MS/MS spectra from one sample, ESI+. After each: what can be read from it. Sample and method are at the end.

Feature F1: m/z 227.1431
large [above 15% of base peak]:
90.977,129.070 [C10H9+],143.086 [C11H11+],181.101 [C14H13+],199.112 [C14H15O+],227.141 [precursor]
small [below 15%]:
84.960,162.926,171.117 [C13H15+],209.132 [C16H17+]
Call: Best ion formula, uncertain: C16H19O+. It comes off at 249 s.

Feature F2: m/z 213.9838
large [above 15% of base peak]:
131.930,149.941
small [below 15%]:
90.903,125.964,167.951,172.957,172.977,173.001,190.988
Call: Likely inorganic or metal-containing ion. It comes off at 469 s.

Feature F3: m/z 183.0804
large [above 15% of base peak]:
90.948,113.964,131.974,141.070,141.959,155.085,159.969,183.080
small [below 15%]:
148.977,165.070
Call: Best ion formula, uncertain: C13H11O+. Much of the strong signal is not assigned to this ion. It comes off at 251 s.

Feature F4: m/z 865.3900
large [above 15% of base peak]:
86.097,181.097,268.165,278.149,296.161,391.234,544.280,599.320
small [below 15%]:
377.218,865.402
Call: Fragments with one fitting formula: 86.097 C5H12N+. It comes off at 168 s.

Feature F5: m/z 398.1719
large [above 15% of base peak]:
110.071 [C5H8N3+],138.053 [C5H9NNaO2+],235.119,263.139 [C14H19N2O3+],303.131,364.177,382.187
small [below 15%]:
204.063 [C9H11NNaO3+],214.048,336.182
Call: Likely formula C16H29N3O5S ([M+Na]+, ion C16H29N3NaO5S+). A better scan would help confirm this. It comes off at 94 s.
Possible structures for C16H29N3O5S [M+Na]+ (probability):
  CC(C)CC(NC(=O)C1CCCN1C(=O)C(N)CCS(C)=O)C(=O)O (in silico) (7%)
  CCC(C)C(NC(=O)C1CCCN1C(=O)C(N)CCS(C)=O)C(=O)O (in silico) (5%)
  not listed (88%)

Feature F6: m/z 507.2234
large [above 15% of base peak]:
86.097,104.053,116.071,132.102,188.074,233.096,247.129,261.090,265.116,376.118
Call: Fragments with one fitting formula: 132.102 C6H14NO2+, 116.071 C5H10NO2+, 86.097 C5H12N+. It comes off at 119 s.

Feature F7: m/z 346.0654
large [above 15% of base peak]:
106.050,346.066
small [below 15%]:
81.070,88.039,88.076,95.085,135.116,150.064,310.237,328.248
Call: Ranked ion formulas (unconfirmed): C14H17N3NaO2S2+ 0.20. Fragments with one fitting formula: 106.050 C3H8NO3+, 88.076 C4H10NO+, 88.039 C3H6NO2+. It comes off at 247 s.

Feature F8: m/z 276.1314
large [above 15% of base peak]:
227.139 [C11H19N2O3+],249.121 [C11H18N2NaO3+],276.131 [precursor]
small [below 15%]:
150.052 [C6H9NNaO2+],152.068 [C6H11NNaO2+]
Call: Best ion formula, uncertain: C12H19N3NaO3+. It comes off at 165 s.

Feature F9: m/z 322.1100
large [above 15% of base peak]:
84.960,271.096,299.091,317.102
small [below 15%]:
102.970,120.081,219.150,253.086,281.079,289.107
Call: Likely calcium adduct ion: CaC13H20N3O4+. It comes off at 93 s.

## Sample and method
Listed for the study as a whole: Pseudomonas, Bacillus
Acquired on: Q Exactive
Time: 96 h
Medium: LB agar
Title: Pseud Bac timecourse 2
